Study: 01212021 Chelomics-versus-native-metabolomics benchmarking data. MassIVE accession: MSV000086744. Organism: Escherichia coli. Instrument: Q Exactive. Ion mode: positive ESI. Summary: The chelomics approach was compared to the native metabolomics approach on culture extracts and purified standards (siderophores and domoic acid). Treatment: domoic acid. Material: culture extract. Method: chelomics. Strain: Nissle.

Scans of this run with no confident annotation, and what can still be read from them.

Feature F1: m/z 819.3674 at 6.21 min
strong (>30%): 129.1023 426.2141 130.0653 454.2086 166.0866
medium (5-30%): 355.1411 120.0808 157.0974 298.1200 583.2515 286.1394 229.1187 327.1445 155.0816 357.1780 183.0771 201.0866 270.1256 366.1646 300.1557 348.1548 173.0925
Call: Likely formula C40H50N8O11 ([M+H]+, ion C40H51N8O11+). Estimated probability 0.83.
Possible structures for C40H50N8O11 [M+H]+ (probability): CC(NC(=O)C(CCC(=O)O)NC(=O)C(NC(=O)CNC(=O)C(Cc1c[nH]c2ccccc12)NC(=O)C1CCC(=O)N1)C(C)C)C(=O)NC(Cc1ccccc1)C(=O)O (in silico), p=13% | something else, p=87%

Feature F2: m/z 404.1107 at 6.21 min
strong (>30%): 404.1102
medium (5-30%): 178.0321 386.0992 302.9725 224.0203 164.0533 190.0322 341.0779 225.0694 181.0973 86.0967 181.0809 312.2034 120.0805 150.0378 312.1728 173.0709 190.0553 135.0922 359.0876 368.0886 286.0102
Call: Losses from the precursor: H2O to 386.0992, 2 H2O to 368.0886. Low-mass fragments fit 135.0922 C8H11N2+, 120.0805 C8H10N+, 86.0967 C5H12N+. No formula scored well. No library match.

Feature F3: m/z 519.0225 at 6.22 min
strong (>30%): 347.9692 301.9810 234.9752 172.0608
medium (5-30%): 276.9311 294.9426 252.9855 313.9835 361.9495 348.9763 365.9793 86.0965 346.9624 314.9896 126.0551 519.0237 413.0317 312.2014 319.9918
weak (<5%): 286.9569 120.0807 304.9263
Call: Reads as inorganic or metal-containing ion. Estimated probability 0.80.

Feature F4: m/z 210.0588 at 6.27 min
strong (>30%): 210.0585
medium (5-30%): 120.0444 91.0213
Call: [M+H]+ of C10H11NO2S; best candidate, uncertain: Aerugine, OCC1CSC(c2ccccc2O)=N1. Likely class: Phenols. Estimated probability 0.61.
Possible structures for C10H11NO2S [M+H]+ (probability): Aerugine, OCC1CSC(c2ccccc2O)=N1, p=61% | something else, p=39%

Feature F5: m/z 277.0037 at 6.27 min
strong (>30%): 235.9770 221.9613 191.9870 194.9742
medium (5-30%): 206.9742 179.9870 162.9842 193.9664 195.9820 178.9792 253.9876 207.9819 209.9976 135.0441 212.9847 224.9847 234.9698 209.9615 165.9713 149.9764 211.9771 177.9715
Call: Reads as inorganic or metal-containing ion. Estimated probability 0.80.

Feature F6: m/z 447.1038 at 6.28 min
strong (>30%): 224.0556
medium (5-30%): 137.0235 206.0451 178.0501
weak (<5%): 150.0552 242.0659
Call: Best ion formula, uncertain: C20H19N2O10+. Estimated probability 0.88.

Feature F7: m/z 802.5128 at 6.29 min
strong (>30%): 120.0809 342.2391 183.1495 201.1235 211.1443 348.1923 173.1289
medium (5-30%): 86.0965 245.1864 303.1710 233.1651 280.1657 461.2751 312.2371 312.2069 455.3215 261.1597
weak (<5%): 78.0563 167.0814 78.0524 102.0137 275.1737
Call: Low-mass fragments fit 173.1289 C8H17N2O2+, 120.0809 C8H10N+, 86.0965 C5H12N+. No formula scored well. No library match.

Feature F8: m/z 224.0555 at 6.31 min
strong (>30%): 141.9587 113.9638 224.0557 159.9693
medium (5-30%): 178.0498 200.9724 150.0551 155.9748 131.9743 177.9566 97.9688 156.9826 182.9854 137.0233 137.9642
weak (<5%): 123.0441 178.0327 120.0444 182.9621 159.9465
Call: Losses from the precursor: CH2O2 to 178.0498, C2H2O3 to 150.0551. Likely formula C10H9NO5 ([M+H]+, ion C10H10NO5+). Some main peaks are unassigned, so the spectrum may be mixed.

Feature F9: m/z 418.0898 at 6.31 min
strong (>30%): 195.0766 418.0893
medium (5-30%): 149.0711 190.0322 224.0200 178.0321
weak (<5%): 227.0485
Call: Best ion formula, uncertain: C19H20N3O4S2+. Estimated probability 0.80.

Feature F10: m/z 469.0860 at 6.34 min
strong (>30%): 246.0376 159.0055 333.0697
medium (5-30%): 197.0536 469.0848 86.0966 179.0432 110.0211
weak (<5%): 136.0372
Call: Best ion formula, uncertain: C20H18N2NaO10+. Another ion of the same compound would help confirm this. Estimated probability 0.73.

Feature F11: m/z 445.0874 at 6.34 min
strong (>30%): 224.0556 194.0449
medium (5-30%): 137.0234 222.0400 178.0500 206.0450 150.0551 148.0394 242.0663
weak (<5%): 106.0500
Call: Ranked ion formulas (unconfirmed): C20H17N2O10+, score 0.35. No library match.

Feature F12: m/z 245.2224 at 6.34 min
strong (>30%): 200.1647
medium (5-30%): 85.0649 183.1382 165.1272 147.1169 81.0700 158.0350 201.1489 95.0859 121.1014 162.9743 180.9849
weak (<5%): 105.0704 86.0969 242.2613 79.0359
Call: Losses from the precursor: C2H7N to 200.1647. Low-mass fragments fit 95.0859 C7H11+, 85.0649 C5H9O+, 81.0700 C6H9+. Ranked ion formulas (unconfirmed): C13H29N2O2+, score 0.20. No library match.

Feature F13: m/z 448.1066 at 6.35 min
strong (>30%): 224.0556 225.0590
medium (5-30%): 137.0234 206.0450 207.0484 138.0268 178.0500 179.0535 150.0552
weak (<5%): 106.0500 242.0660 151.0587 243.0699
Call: Best ion formula, uncertain: C20H19N2O10+. What was isolated is the M+1 isotope of that ion. Estimated probability 0.80.

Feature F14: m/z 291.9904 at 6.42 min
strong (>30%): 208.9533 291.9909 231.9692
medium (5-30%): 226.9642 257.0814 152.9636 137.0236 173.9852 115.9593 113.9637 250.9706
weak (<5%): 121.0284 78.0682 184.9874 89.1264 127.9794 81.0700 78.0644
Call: Reads as inorganic or metal-containing ion. Estimated probability 0.80.

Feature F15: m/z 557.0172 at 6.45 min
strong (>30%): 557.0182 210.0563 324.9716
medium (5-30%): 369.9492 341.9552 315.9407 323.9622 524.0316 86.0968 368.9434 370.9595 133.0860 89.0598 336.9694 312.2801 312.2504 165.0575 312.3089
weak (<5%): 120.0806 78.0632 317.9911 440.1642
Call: Reads as inorganic or metal-containing ion. Estimated probability 0.80.
